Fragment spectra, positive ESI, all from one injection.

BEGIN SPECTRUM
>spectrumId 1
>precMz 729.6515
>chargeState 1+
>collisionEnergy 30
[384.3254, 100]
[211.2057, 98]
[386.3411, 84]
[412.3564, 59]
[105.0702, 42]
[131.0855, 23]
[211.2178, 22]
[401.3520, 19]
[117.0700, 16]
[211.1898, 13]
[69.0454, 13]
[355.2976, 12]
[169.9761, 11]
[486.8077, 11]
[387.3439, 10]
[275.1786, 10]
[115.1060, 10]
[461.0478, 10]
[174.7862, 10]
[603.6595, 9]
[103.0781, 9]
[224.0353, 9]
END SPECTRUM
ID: Low-mass fragments fit 131.0855 C10H11+, 117.0700 C9H9+, 105.0702 C8H9+. RT 17.6 min.

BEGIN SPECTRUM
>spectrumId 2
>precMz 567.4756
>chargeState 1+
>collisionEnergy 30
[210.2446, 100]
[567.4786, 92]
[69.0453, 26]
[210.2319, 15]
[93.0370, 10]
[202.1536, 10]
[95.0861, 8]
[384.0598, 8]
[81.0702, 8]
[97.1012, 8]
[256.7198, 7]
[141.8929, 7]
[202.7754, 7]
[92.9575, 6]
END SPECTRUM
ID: Low-mass fragments fit 97.1012 C7H13+, 95.0861 C7H11+, 81.0702 C6H9+, 69.0453 C3H5N2+. RT 17.6 min.

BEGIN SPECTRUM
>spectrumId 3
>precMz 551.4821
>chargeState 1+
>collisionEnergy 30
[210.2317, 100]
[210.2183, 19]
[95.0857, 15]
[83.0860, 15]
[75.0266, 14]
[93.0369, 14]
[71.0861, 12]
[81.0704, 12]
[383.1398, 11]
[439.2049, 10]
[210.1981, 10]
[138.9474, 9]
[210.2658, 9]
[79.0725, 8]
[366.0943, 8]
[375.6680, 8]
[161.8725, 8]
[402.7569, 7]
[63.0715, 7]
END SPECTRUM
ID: Low-mass fragments fit 95.0857 C7H11+, 83.0860 C6H11+, 81.0704 C6H9+, 71.0861 C5H11+. RT 17.6 min.

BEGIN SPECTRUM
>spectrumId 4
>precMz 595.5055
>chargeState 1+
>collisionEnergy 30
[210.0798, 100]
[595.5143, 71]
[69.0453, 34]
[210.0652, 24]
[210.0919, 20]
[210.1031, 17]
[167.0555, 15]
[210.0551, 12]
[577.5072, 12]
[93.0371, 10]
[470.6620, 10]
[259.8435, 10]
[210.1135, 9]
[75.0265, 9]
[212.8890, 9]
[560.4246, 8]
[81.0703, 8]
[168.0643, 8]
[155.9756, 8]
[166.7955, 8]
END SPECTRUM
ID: Low-mass fragments fit 81.0703 C6H9+, 69.0453 C3H5N2+. RT 17.7 min.

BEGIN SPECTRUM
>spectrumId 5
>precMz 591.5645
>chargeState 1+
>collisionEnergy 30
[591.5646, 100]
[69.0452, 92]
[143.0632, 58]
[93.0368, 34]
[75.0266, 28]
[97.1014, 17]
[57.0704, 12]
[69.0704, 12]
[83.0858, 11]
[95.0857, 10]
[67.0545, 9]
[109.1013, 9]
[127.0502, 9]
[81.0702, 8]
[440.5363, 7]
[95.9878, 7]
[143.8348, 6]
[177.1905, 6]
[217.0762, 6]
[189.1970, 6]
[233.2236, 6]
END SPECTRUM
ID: Low-mass fragments fit 127.0502 C5H7N2O2+, 109.1013 C8H13+, 97.1014 C7H13+, 95.0857 C7H11+, 83.0858 C6H11+, 81.0702 C6H9+, 69.0704 C5H9+, 69.0452 C3H5N2+, 67.0545 C5H7+, 57.0704 C4H9+. RT 17.7 min.

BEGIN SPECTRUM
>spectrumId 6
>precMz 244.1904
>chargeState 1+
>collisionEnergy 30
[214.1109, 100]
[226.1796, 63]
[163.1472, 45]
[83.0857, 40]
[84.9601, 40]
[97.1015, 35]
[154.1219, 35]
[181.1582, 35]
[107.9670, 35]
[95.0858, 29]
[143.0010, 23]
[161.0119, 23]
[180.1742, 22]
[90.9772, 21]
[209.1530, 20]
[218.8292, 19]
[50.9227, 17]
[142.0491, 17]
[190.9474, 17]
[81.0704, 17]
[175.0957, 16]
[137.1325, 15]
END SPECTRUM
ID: Tentative composition C13H26NO3+. RT 17.7 min.

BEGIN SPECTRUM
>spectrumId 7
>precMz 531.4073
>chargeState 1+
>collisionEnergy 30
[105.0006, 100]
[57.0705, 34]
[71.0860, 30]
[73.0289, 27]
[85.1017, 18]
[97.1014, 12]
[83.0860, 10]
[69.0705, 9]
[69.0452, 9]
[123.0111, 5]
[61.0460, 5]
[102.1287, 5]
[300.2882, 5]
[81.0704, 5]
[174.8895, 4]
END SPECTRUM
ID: Likely CCCCCCCCCCCCOC(=O)CCSCCC(=O)OCCCCCCC(O)CCCCC or a close isomer (C30H58O5S, [M+H]+). Estimated probability 0.85. RT 17.7 min.
Annotated peaks: 57.0705: C4H9+; 69.0705: C5H9+; 71.0860: C5H11+; 73.0289: C3H5O2+; 81.0704: C6H9+; 83.0860: C6H11+; 85.1017: C6H13+; 97.1014: C7H13+; 105.0006: C3H5O2S+; 123.0111: C3H7O3S+
Ranked candidates for C30H58O5S [M+H]+: Didodecyl 3,3'-sulphinylbispropionate, CCCCCCCCCCCCOC(=O)CC[S+]([O-])CCC(=O)OCCCCCCCCCCCC (30%); CCCCCCCCCCCCOC(=O)CCSCCC(=O)OCCCCCCC(O)CCCCC (5%); CCCCCCCCCCCCOC(=O)CCSCC(O)C(=O)OCCCCCCCCCCCC (4%); CC(C)CCCCCCCCCOC(=O)CC[S+]([O-])CCC(=O)OCCCCCCCCCC(C)C (in silico) (3%); CCCCCCCCCCCCOC(=O)CCSCCC(=O)OCCCCCCCCCCCCO (in silico) (3%); something else (55%)

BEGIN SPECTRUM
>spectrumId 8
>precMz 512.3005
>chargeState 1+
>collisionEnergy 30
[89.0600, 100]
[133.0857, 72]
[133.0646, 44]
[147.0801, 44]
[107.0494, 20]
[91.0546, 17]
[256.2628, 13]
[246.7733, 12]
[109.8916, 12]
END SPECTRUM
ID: Tentative formulas, best first: C30H42NO6+ (score 0.68, explains 79%). Assuming C30H42NO6+: assigned ions: 256.2628 C16H34NO+, 147.0801 C10H11O+, 133.0646 C9H9O+, 107.0494 C7H7O+, 91.0546 C7H7+. The spectrum may be mixed. RT 17.7 min.

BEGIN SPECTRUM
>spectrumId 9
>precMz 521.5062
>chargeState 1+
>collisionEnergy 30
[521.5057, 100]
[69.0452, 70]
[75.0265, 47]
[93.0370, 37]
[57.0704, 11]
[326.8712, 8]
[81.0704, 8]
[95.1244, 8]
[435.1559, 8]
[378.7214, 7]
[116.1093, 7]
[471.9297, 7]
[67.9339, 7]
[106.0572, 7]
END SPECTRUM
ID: Low-mass fragments fit 81.0704 C6H9+, 69.0452 C3H5N2+, 57.0704 C4H9+. RT 17.7 min.

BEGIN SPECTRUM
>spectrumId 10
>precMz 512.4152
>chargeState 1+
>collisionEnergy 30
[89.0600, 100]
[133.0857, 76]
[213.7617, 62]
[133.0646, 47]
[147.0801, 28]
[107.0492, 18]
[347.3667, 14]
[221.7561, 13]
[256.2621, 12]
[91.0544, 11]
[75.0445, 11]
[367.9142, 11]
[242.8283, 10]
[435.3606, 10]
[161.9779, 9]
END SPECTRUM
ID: Tentative composition C26H58NO8+. The call may need more than this one scan. Estimated probability 0.74. The spectrum may be mixed. RT 17.7 min.
Annotated peaks: 75.0445: C3H7O2+; 89.0600: C4H9O2+; 91.0544: C7H7+; 107.0492: C7H7O+; 133.0646: C9H9O+; 133.0857: C6H13O3+; 147.0801: C10H11O+; 347.3667: C25H47+
Ranked candidates for C26H54O8 [M+NH4]+: Dodecylheptaglycol, CCCCCCCCCCCCOCCOCCOCCOCCOCCOCCOCCO (45%); something else (55%)

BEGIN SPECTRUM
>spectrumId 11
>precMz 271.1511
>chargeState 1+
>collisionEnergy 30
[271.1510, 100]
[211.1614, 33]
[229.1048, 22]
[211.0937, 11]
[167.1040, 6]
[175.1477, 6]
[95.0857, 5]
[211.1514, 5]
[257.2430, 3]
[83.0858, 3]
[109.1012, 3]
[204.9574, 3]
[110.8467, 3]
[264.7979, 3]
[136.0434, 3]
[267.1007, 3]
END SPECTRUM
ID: Tentative composition C10H19N6O3+. The call may need more than this one scan. Estimated probability 0.75. RT 17.7 min.
Annotated peaks: 83.0858: C6H11+; 167.1040: C6H11N6+; 211.0937: C7H11N6O2+ loss of C3H8O; 229.1048: C7H13N6O3+ loss of C3H6; 271.1510: C10H19N6O3+ (precursor)

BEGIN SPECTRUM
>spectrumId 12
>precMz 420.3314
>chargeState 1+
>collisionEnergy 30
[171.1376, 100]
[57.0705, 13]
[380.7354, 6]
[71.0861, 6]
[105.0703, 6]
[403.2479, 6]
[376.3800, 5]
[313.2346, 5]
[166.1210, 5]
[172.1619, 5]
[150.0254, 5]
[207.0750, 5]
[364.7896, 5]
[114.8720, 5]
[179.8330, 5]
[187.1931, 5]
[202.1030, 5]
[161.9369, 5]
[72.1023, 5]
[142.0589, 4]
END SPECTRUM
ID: Tentative formulas, best first: C22H46NO6+ (score 0.29, explains 31%). Low-mass fragments fit 171.1376 C10H19O2+, 105.0703 C8H9+, 71.0861 C5H11+. RT 17.7 min.

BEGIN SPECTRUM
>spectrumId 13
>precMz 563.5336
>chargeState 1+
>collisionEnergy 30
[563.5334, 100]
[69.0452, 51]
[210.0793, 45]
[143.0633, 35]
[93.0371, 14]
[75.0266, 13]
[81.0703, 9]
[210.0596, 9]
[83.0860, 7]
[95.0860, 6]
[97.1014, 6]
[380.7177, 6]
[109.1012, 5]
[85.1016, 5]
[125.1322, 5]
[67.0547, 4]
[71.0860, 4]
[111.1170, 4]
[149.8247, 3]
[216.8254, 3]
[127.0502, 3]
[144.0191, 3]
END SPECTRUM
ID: Low-mass fragments fit 127.0502 C5H7N2O2+, 125.1322 C9H17+, 111.1170 C8H15+, 109.1012 C8H13+, 97.1014 C7H13+, 95.0860 C7H11+, 85.1016 C6H13+, 83.0860 C6H11+, 81.0703 C6H9+, 71.0860 C5H11+, 69.0452 C3H5N2+, 67.0547 C5H7+. RT 17.7 min.

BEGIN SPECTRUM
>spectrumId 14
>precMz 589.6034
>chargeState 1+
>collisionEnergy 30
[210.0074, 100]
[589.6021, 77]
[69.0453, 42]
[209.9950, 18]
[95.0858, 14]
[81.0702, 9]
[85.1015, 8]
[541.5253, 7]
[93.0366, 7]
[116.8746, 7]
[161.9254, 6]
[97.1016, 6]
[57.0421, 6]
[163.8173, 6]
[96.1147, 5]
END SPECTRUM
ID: Low-mass fragments fit 97.1016 C7H13+, 95.0858 C7H11+, 85.1015 C6H13+, 81.0702 C6H9+, 69.0453 C3H5N2+. RT 17.7 min.

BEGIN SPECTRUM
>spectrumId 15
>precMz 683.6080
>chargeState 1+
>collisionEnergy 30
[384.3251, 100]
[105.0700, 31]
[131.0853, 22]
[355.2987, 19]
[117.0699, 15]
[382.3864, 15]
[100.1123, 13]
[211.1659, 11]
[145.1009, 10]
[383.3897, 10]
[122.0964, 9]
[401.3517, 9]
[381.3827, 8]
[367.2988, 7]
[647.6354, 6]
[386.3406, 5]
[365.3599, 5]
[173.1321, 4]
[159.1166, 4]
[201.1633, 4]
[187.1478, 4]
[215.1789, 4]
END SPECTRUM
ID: Low-mass fragments fit 145.1009 C11H13+, 131.0853 C10H11+, 122.0964 C8H12N+, 117.0699 C9H9+, 105.0700 C8H9+, 100.1123 C6H14N+. RT 17.7 min.

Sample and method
Acquired on: Thermo Q Exactive HF-X Orbitrap
Run details: run type: pooled QC; method: reversed phase C30, polarity switching; sec fraction: QC Pool; chromatography: Reversed phase; Thermo Accucore C30 (150 x 2.1 mm, 2.6 µm); material: Blood (plasma)
Study: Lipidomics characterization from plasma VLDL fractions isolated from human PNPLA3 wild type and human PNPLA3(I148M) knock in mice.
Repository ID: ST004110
